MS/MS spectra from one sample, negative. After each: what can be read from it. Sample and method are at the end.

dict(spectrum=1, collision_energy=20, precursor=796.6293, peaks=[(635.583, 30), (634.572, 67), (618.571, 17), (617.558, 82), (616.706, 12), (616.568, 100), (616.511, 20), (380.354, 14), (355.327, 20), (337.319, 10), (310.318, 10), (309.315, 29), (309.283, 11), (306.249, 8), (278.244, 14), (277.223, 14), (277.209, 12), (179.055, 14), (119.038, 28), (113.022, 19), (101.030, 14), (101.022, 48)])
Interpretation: Precursor loses C6H10O5 to 634.572, C6H12O6 to 616.568. C46H86NO9-; most likely C46H87NO9 as [M-H]-. No structure assigned. RT 5.0 min.

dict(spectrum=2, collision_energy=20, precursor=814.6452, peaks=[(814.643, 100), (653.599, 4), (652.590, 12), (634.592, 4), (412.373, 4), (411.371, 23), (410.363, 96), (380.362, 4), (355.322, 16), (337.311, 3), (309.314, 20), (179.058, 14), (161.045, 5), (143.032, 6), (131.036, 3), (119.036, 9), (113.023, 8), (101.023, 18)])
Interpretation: Precursor loses C6H10O5 to 652.590. Tentatively the lipid HexCer 40:1;O4 (C46H89NO10, [M-H]-). RT 4.8 min.

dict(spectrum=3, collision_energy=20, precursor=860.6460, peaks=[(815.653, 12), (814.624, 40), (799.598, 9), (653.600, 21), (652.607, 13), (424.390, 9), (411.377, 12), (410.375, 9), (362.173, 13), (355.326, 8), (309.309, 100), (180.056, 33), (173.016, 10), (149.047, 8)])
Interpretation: Ion formula probably C47H90NO12-. This scan alone may not settle the call. RT 4.9 min.

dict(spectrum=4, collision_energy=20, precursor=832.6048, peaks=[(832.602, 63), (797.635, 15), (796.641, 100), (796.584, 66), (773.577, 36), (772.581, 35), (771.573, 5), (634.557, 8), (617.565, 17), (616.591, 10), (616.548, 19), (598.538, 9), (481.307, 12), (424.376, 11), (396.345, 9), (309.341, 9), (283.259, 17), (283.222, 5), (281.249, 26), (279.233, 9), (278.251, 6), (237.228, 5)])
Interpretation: Precursor loses 2 H2O to 796.584, C2H4O2 to 772.581. Ion formula probably C45H87NO10P-. RT 5.0 min.

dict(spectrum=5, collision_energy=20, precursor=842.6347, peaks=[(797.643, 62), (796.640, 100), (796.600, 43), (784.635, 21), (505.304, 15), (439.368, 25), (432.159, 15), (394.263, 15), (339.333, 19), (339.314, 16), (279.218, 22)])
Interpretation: Ion formula probably C47H88NO11-. RT 4.9 min.

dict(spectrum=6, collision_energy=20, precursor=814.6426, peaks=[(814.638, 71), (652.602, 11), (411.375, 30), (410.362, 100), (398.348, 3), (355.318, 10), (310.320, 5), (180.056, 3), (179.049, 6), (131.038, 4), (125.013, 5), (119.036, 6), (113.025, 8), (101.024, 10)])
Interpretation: C46H88NO10-; most likely C46H89NO10 as [M-H]-. No structure assigned. Class: Sphingolipids. RT 4.9 min.

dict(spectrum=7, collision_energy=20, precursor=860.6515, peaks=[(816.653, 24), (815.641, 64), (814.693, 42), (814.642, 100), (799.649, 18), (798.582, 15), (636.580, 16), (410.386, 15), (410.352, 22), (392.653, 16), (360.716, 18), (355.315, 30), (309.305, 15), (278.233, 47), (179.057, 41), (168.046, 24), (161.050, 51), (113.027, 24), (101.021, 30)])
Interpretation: Precursor loses CH2O2 to 814.642. Ion formula probably C47H90NO12-. RT 4.9 min.

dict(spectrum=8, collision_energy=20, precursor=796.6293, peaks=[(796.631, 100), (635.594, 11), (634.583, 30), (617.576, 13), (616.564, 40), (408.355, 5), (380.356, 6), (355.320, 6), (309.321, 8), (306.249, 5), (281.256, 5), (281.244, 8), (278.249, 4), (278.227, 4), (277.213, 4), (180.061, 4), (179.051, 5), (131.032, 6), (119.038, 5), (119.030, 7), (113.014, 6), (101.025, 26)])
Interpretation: Precursor loses C6H12O6 to 616.564. Ion formula probably C46H86NO9-. RT 5.0 min.

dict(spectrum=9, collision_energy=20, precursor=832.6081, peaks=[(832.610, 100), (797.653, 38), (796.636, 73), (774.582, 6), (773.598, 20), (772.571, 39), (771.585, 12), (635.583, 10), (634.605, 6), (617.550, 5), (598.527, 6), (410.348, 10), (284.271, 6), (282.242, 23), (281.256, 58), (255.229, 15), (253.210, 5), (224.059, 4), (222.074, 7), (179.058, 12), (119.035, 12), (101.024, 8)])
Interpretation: Composition C45H87NO10P-; not identified further. This scan alone may not settle the call. RT 5.0 min.

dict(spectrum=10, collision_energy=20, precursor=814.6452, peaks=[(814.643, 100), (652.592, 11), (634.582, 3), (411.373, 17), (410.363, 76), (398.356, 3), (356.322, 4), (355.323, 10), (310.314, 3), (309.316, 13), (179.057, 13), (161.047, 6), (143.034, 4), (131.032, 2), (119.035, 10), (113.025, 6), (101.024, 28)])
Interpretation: Precursor loses C6H10O5 to 652.592. Tentatively the lipid HexCer 40:1;O4 (C46H89NO10, [M-H]-). RT 4.8 min.

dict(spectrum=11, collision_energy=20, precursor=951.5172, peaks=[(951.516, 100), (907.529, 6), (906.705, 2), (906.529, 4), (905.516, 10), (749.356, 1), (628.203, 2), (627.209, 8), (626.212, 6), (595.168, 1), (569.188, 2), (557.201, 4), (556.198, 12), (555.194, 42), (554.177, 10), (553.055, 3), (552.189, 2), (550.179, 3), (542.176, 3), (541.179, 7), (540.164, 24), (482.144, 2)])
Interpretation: Precursor loses CO2 to 907.529, CH2O2 to 905.516. RT 4.8 min.

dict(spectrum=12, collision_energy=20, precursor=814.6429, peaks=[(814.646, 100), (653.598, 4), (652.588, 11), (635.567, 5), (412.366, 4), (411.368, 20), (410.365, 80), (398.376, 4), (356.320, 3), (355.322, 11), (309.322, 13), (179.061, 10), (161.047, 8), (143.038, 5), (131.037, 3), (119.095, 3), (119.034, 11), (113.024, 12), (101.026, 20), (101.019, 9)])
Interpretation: Precursor loses C6H10O5 to 652.588. Tentatively the lipid HexCer 40:1;O4 (C46H89NO10, [M-H]-). RT 4.8 min.

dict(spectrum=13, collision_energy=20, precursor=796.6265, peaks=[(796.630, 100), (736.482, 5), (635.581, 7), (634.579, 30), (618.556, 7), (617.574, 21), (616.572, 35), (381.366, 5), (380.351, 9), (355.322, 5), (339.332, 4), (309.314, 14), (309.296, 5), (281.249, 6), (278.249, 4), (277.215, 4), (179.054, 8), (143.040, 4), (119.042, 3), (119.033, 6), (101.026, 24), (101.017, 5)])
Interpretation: Ion formula probably C46H86NO9-. This scan alone may not settle the call. RT 5.0 min.

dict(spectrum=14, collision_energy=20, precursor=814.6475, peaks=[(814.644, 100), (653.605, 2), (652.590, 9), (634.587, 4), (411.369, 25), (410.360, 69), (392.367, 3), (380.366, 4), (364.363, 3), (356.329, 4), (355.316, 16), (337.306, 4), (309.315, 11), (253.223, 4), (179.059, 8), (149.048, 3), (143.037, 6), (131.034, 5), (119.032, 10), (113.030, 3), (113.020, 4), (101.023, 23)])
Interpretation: Precursor loses C6H10O5 to 652.590. Composition C46H88NO10-; not identified further. RT 4.9 min.

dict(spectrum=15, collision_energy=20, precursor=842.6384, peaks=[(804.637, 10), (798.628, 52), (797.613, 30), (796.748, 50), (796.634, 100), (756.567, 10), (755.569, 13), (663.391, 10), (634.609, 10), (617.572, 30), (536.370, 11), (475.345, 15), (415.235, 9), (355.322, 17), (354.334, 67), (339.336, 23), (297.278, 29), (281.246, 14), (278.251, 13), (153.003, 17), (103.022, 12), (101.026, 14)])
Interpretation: Precursor loses CH3NO to 797.613, CH2O2 to 796.634. Ion formula probably C47H88NO11-. RT 4.9 min.

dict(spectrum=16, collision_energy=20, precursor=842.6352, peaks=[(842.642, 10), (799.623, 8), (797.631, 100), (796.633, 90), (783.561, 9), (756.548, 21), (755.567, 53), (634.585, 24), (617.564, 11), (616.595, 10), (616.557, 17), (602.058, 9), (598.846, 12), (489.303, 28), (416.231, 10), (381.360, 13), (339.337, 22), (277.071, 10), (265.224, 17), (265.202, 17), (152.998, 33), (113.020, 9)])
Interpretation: Precursor loses CH2O2 to 796.633. Ion formula probably C47H88NO11-. RT 5.0 min.

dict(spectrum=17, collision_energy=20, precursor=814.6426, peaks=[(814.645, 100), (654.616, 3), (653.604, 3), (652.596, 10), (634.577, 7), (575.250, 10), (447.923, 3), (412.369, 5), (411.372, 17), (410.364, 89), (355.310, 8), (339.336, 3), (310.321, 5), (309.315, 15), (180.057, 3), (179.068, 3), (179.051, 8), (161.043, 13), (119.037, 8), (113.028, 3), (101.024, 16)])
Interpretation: Tentatively the lipid HexCer 40:1;O4 (C46H89NO10, [M-H]-). RT 4.9 min.

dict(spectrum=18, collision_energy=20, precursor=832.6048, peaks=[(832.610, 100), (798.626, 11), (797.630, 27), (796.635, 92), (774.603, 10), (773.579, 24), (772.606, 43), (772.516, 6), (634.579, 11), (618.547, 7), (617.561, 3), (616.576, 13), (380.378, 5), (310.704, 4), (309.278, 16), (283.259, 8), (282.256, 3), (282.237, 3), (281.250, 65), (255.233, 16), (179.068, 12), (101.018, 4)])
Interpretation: Composition C45H87NO10P-; not identified further. This scan alone may not settle the call. RT 5.0 min.

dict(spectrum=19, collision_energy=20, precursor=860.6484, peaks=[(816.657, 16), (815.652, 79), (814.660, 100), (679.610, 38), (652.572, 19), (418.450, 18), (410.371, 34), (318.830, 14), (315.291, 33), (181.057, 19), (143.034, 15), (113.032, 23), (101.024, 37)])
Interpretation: Ion formula probably C47H90NO12-. RT 4.8 min.

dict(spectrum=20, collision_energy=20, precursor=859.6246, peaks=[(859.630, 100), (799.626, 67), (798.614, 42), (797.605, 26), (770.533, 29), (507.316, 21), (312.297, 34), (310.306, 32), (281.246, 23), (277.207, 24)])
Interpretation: Ion formula probably C47H89NO10P-. What was isolated is the M+1 isotope of that ion. RT 5.0 min.

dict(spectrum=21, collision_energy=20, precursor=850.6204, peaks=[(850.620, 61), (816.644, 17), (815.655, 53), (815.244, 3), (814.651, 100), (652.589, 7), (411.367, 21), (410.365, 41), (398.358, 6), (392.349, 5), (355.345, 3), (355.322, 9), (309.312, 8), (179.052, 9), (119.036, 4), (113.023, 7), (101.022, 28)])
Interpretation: Composition C46H89ClNO10-; not identified further. RT 4.8 min.

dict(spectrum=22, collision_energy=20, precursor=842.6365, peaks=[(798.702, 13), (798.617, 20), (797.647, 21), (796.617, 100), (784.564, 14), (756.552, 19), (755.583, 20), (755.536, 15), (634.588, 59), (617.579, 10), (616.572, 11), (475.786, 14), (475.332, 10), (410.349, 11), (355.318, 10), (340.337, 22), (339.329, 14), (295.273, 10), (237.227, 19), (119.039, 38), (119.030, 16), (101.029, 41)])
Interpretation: Composition C47H88NO11-; not identified further. This scan alone may not settle the call. RT 5.0 min.

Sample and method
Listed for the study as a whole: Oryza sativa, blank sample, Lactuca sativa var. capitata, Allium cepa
Instrument: Waters Xevo G2 Q-Tof
This injection: organism: Sesamum indicum; tissue: leaf, stem; growth med: soil (promix and vermiculite)
Dataset: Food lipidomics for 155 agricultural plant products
